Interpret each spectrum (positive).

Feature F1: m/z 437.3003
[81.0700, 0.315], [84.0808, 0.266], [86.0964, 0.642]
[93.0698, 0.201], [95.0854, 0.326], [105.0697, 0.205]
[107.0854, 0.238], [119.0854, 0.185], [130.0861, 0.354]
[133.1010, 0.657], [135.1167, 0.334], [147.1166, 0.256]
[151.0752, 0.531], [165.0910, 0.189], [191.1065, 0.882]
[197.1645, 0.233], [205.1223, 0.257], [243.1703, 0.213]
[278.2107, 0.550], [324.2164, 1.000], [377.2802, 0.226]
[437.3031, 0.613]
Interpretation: Best ion formula, uncertain: C24H41N2O5+. (p = 0.57). It comes off at 290 s.
Peak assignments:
m/z 81.0700 C6H9+
m/z 84.0808 C5H10N+
m/z 86.0964 C5H12N+
m/z 93.0698 C7H9+
m/z 95.0854 C7H11+
m/z 105.0697 C8H9+
m/z 107.0854 C8H11+
m/z 119.0854 C9H11+
m/z 130.0861 C6H12NO2+
m/z 133.1010 C10H13+
m/z 135.1167 C10H15+
m/z 147.1166 C11H15+
m/z 151.0752 C9H11O2+
m/z 165.0910 C10H13O2+
m/z 191.1065 C12H15O2+
m/z 197.1645 C11H21N2O+
m/z 205.1223 C13H17O2+
m/z 243.1703 C12H23N2O3+
m/z 278.2107 C17H28NO2+
m/z 324.2164 C18H30NO4+
m/z 377.2802 C22H37N2O3+ (loss of C2H4O2)
m/z 437.3031 C24H41N2O5+ precursor

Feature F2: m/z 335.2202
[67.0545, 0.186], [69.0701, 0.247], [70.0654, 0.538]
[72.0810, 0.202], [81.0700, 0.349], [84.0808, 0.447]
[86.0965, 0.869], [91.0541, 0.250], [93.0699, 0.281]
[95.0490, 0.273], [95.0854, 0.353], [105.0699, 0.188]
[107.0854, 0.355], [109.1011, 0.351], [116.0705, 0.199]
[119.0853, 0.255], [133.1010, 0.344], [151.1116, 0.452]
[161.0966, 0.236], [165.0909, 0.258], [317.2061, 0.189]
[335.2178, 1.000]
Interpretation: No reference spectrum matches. No confident formula. Fragments with one fitting formula: 151.1116 C10H15O+, 133.1010 C10H13+, 119.0853 C9H11+, 116.0705 C5H10NO2+, 109.1011 C8H13+, 107.0854 C8H11+, 105.0699 C8H9+, 95.0854 C7H11+, 95.0490 C6H7O+, 93.0699 C7H9+, 91.0541 C7H7+, 86.0965 C5H12N+, 84.0808 C5H10N+, 81.0700 C6H9+, 72.0810 C4H10N+, 70.0654 C4H8N+, 69.0701 C5H9+, 67.0545 C5H7+. Commonly read as 91.0541 (benzyl or tropylium), 86.0965 (leucine or isoleucine immonium), 84.0808 (lysine or pipecolate immonium), though other structures fit. It comes off at 288 s.

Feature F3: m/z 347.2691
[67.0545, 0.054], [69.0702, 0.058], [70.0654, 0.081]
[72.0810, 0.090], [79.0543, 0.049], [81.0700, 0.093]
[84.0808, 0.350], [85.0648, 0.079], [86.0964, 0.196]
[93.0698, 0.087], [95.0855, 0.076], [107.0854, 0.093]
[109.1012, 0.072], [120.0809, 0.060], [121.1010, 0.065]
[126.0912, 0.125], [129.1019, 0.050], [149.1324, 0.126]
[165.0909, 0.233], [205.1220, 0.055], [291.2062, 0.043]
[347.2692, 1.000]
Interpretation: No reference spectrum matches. Ranked ion formulas (unconfirmed): C21H35N2O2+ 0.62. If right, neutral C21H34N2O2, [M+H]+. If C21H35N2O2+: fragment formulas: 291.2062 C17H27N2O2+, 205.1220 C13H17O2+, 165.0909 C10H13O2+, 149.1324 C11H17+, 129.1019 C6H13N2O+, 126.0912 C7H12NO+, 121.1010 C9H13+, 120.0809 C8H10N+, 109.1012 C8H13+, 107.0854 C8H11+, 95.0855 C7H11+, 93.0698 C7H9+, 86.0964 C5H12N+, 85.0648 C5H9O+, 84.0808 C5H10N+, 81.0700 C6H9+, 79.0543 C6H7+, 72.0810 C4H10N+, 70.0654 C4H8N+, 69.0702 C5H9+, 67.0545 C5H7+. Precursor loses C4H8 to 291.2062. It comes off at 286 s.

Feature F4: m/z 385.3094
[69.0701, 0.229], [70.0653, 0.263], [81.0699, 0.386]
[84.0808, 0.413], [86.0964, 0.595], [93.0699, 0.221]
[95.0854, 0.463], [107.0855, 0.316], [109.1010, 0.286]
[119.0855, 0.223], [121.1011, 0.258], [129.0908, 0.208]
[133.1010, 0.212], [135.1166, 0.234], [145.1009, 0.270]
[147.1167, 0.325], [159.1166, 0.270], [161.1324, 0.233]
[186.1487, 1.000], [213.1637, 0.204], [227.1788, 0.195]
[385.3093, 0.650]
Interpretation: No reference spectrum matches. No confident formula. Fragments with one fitting formula: 161.1324 C12H17+, 159.1166 C12H15+, 147.1167 C11H15+, 145.1009 C11H13+, 135.1166 C10H15+, 133.1010 C10H13+, 121.1011 C9H13+, 119.0855 C9H11+, 109.1010 C8H13+, 107.0855 C8H11+, 95.0854 C7H11+, 93.0699 C7H9+, 86.0964 C5H12N+, 84.0808 C5H10N+, 81.0699 C6H9+, 70.0653 C4H8N+, 69.0701 C5H9+. Commonly read as 86.0964 (leucine or isoleucine immonium), 84.0808 (lysine or pipecolate immonium), 70.0653 (proline immonium), though other structures fit. It comes off at 289 s.

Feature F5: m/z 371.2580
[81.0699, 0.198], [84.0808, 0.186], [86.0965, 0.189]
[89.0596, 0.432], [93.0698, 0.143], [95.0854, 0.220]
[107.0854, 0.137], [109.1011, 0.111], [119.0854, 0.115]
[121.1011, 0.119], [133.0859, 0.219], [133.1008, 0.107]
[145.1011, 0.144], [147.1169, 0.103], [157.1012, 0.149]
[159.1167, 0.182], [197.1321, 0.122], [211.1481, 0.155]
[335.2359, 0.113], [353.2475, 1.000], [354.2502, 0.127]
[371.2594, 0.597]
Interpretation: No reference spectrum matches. No confident formula. Precursor loses H2O to 353.2475. Fragments with one fitting formula: 159.1167 C12H15+, 157.1012 C12H13+, 147.1169 C11H15+, 145.1011 C11H13+, 133.1008 C10H13+, 133.0859 C6H13O3+, 121.1011 C9H13+, 119.0854 C9H11+, 109.1011 C8H13+, 107.0854 C8H11+, 95.0854 C7H11+, 93.0698 C7H9+, 89.0596 C4H9O2+, 86.0965 C5H12N+, 84.0808 C5H10N+, 81.0699 C6H9+. Commonly read as 133.0859 (polyethylene glycol unit), 89.0596 (polyethylene glycol unit), 86.0965 (leucine or isoleucine immonium), though other structures fit. It comes off at 286 s.

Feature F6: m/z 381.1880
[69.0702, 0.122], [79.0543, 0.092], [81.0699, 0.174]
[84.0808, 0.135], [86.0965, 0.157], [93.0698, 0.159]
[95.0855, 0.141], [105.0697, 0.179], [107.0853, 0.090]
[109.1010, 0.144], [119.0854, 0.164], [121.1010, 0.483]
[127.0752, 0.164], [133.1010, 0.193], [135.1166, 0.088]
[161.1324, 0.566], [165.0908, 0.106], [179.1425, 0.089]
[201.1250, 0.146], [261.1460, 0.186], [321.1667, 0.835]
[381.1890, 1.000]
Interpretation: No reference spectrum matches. No confident formula. Precursor loses C2H4O2 to 321.1667, C6H12O6 to 201.1250. Fragments with one fitting formula: 161.1324 C12H17+, 135.1166 C10H15+, 133.1010 C10H13+, 127.0752 C7H11O2+, 121.1010 C9H13+, 119.0854 C9H11+, 109.1010 C8H13+, 107.0853 C8H11+, 105.0697 C8H9+, 95.0855 C7H11+, 93.0698 C7H9+, 86.0965 C5H12N+, 84.0808 C5H10N+, 81.0699 C6H9+, 79.0543 C6H7+, 69.0702 C5H9+. Commonly read as 86.0965 (leucine or isoleucine immonium), 84.0808 (lysine or pipecolate immonium), though other structures fit. It comes off at 290 s.

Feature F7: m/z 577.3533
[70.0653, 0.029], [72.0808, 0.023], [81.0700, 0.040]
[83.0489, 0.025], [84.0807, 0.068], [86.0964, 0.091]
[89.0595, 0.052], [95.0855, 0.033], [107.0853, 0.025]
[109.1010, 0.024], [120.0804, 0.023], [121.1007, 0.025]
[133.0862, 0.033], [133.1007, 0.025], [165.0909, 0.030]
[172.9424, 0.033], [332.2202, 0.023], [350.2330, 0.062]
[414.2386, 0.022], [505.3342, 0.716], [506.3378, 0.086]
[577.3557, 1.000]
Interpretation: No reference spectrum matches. No confident formula. Fragments with one fitting formula: 89.0595 C4H9O2+, 86.0964 C5H12N+, 84.0807 C5H10N+, 81.0700 C6H9+. It comes off at 292 s.

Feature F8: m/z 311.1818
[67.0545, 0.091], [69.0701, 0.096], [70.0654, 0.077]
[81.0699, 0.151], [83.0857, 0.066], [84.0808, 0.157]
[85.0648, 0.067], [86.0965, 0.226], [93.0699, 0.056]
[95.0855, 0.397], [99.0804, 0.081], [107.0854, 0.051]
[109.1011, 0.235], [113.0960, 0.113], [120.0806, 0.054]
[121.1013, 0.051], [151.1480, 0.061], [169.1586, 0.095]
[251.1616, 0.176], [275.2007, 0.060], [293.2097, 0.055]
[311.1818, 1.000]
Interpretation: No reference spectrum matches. No confident formula. Precursor loses C2H4O2 to 251.1616. Fragments with one fitting formula: 169.1586 C11H21O+, 151.1480 C11H19+, 121.1013 C9H13+, 113.0960 C7H13O+, 109.1011 C8H13+, 107.0854 C8H11+, 99.0804 C6H11O+, 95.0855 C7H11+, 93.0699 C7H9+, 86.0965 C5H12N+, 85.0648 C5H9O+, 84.0808 C5H10N+, 83.0857 C6H11+, 81.0699 C6H9+, 70.0654 C4H8N+, 69.0701 C5H9+, 67.0545 C5H7+. Commonly read as 86.0965 (leucine or isoleucine immonium), 84.0808 (lysine or pipecolate immonium), 70.0654 (proline immonium), though other structures fit. It comes off at 287 s.

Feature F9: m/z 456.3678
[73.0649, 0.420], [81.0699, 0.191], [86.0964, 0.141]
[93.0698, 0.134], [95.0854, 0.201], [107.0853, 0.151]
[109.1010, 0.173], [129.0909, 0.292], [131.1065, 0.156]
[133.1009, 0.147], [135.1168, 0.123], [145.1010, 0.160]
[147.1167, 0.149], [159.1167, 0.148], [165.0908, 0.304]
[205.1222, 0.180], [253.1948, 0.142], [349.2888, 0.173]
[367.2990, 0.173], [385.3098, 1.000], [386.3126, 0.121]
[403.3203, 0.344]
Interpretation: Tentatively CC(CCC(O)CCO)C1CCC2C3C(O)CC4CC(O)CCC4(C)C3CC(O)C12C or a related isomer (C26H46O5, [M+NH4]+). Class: Steroids and steroid derivatives. (p = 0.54). It comes off at 288 s.
Peak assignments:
m/z 73.0649 C4H9O+
m/z 81.0699 C6H9+
m/z 93.0698 C7H9+
m/z 95.0854 C7H11+
m/z 107.0853 C8H11+
m/z 109.1010 C8H13+
m/z 129.0909 C7H13O2+
m/z 131.1065 C7H15O2+
m/z 133.1009 C10H13+
m/z 135.1168 C10H15+
m/z 145.1010 C11H13+
m/z 147.1167 C11H15+
m/z 159.1167 C12H15+
m/z 165.0908 C10H13O2+
m/z 205.1222 C13H17O2+
m/z 367.2990 C26H39O+ (loss of H11NO4)
m/z 385.3098 C26H41O2+ (loss of H9NO3)
m/z 403.3203 C26H43O3+ (loss of 2 H2O + NH3)
Structure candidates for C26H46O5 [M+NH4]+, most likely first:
CC(O)C(O)CCC(C)C1CCC2C3C(O)CC4CC(O)CCC4(C)C3CC(O)C12C, p=0.12
CC(CCC(O)C(O)CO)C1CCC2C3C(O)CC4CC(O)CCC4(C)C3CCC12C (in silico), p=0.05
CC(CCC(O)CCO)C1CCC2C3C(O)CC4CC(O)CCC4(C)C3CC(O)C12C, p=0.04
other, p=0.79

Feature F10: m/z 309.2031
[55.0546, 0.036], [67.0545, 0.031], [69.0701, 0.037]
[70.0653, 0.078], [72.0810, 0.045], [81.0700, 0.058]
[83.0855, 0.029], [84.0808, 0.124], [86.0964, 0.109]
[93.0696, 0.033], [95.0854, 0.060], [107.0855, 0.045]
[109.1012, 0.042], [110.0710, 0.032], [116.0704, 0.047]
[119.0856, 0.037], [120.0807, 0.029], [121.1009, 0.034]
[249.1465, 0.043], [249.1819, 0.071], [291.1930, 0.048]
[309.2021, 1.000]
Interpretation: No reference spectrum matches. Ranked ion formulas (unconfirmed): C14H25N6O2+ 0.81. If right, neutral C14H24N6O2, [M+H]+. If C14H25N6O2+: assigned ions: 291.1930 C14H23N6O+, 249.1819 C12H21N6+, 249.1465 C11H17N6O+, 121.1009 C9H13+, 120.0807 C8H10N+, 119.0856 C9H11+, 116.0704 C5H10NO2+, 110.0710 C5H8N3+, 109.1012 C8H13+, 107.0855 C8H11+, 95.0854 C7H11+, 93.0696 C7H9+, 86.0964 C5H12N+, 84.0808 C5H10N+, 83.0855 C6H11+, 81.0700 C6H9+, 72.0810 C4H10N+, 70.0653 C4H8N+, 69.0701 C5H9+, 67.0545 C5H7+, 55.0546 C4H7+. Precursor loses H2O to 291.1930, C2H4O2 to 249.1819. It comes off at 289 s.

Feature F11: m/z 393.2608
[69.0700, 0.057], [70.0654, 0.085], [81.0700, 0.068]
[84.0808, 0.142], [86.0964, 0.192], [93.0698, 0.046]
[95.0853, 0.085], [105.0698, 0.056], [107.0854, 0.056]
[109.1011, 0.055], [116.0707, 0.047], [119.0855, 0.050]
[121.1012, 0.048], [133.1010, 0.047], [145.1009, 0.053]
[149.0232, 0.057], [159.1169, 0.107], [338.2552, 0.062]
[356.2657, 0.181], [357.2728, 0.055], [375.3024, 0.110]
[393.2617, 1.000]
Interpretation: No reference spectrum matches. No confident formula. Fragments with one fitting formula: 159.1169 C12H15+, 145.1009 C11H13+, 133.1010 C10H13+, 121.1012 C9H13+, 119.0855 C9H11+, 116.0707 C5H10NO2+, 109.1011 C8H13+, 107.0854 C8H11+, 105.0698 C8H9+, 95.0853 C7H11+, 93.0698 C7H9+, 86.0964 C5H12N+, 84.0808 C5H10N+, 81.0700 C6H9+, 70.0654 C4H8N+, 69.0700 C5H9+. Commonly read as 86.0964 (leucine or isoleucine immonium), 84.0808 (lysine or pipecolate immonium), 70.0654 (proline immonium), though other structures fit. It comes off at 287 s.

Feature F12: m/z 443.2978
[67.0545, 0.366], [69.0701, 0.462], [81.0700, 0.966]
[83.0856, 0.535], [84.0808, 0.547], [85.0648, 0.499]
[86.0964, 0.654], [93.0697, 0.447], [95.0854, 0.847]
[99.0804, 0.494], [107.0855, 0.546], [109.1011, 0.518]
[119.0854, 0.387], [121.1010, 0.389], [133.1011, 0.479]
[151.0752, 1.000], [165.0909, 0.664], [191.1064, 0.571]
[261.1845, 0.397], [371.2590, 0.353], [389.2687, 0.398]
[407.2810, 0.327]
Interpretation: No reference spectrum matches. No confident formula. Fragments with one fitting formula: 133.1011 C10H13+, 121.1010 C9H13+, 119.0854 C9H11+, 109.1011 C8H13+, 107.0855 C8H11+, 99.0804 C6H11O+, 95.0854 C7H11+, 93.0697 C7H9+, 86.0964 C5H12N+, 85.0648 C5H9O+, 84.0808 C5H10N+, 83.0856 C6H11+, 81.0700 C6H9+, 69.0701 C5H9+, 67.0545 C5H7+. Commonly read as 86.0964 (leucine or isoleucine immonium), 84.0808 (lysine or pipecolate immonium), though other structures fit. It comes off at 289 s.

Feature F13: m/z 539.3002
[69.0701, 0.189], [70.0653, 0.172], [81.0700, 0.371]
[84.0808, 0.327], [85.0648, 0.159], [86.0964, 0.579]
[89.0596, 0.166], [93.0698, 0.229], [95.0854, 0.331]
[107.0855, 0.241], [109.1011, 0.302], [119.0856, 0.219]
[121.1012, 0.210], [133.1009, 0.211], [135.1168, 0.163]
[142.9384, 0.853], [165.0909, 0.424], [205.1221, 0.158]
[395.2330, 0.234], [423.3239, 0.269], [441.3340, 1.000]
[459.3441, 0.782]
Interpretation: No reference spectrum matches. No confident formula. Precursor loses SO3 to 459.3441. Fragments with one fitting formula: 135.1168 C10H15+, 133.1009 C10H13+, 121.1012 C9H13+, 119.0856 C9H11+, 109.1011 C8H13+, 107.0855 C8H11+, 95.0854 C7H11+, 93.0698 C7H9+, 89.0596 C4H9O2+, 86.0964 C5H12N+, 85.0648 C5H9O+, 84.0808 C5H10N+, 81.0700 C6H9+, 70.0653 C4H8N+, 69.0701 C5H9+. Commonly read as 89.0596 (polyethylene glycol unit), 86.0964 (leucine or isoleucine immonium), 84.0808 (lysine or pipecolate immonium), though other structures fit. It comes off at 290 s.

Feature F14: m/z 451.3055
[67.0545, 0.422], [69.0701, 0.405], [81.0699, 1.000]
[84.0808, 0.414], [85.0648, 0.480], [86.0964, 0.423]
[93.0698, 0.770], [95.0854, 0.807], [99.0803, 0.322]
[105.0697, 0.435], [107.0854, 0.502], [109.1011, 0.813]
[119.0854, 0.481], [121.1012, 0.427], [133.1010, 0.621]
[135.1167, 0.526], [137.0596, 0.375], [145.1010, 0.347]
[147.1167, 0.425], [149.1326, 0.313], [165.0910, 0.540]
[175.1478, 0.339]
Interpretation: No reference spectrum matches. Ranked ion formulas (unconfirmed): C27H39N4O2+ 0.14. Fragments with one fitting formula: 149.1326 C11H17+, 147.1167 C11H15+, 145.1010 C11H13+, 135.1167 C10H15+, 133.1010 C10H13+, 121.1012 C9H13+, 119.0854 C9H11+, 109.1011 C8H13+, 107.0854 C8H11+, 105.0697 C8H9+, 99.0803 C6H11O+, 95.0854 C7H11+, 93.0698 C7H9+, 86.0964 C5H12N+, 85.0648 C5H9O+, 84.0808 C5H10N+, 81.0699 C6H9+, 69.0701 C5H9+, 67.0545 C5H7+. Commonly read as 86.0964 (leucine or isoleucine immonium), 84.0808 (lysine or pipecolate immonium), though other structures fit. It comes off at 289 s.

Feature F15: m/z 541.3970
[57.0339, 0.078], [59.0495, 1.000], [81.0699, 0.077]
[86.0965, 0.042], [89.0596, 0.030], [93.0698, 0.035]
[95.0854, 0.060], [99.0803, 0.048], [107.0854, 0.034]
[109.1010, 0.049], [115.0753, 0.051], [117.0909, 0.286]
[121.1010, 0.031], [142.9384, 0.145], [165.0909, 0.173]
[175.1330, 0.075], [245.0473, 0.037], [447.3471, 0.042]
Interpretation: Likely PPG (9), CC(O)COC(C)COC(C)COC(C)COC(C)COC(C)COC(C)COC(C)COC(C)CO (C27H56O10, [M+H]+). (p = 0.85). It comes off at 290 s.
Peak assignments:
m/z 57.0339 C3H5O+
m/z 59.0495 C3H7O+
m/z 81.0699 C6H9+
m/z 95.0854 C7H11+
m/z 99.0803 C6H11O+
m/z 109.1010 C8H13+
m/z 115.0753 C6H11O2+
m/z 117.0909 C6H13O2+
m/z 165.0909 C10H13O2+
m/z 175.1330 C9H19O3+
Structure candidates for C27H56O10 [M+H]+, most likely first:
PPG (9), CC(O)COC(C)COC(C)COC(C)COC(C)COC(C)COC(C)COC(C)COC(C)CO, p=0.85
other, p=0.15

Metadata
Organism: Homo sapiens
Acquired on: Q Exactive
Study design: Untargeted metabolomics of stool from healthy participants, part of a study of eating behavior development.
Method: C18 RP-UHPLC, Q Exactive, positive mode
Clinical group: healthy
Material: stool
Extract: ethanol-water (9:1)
Data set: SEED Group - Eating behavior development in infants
Tags: Metabolomics
MassIVE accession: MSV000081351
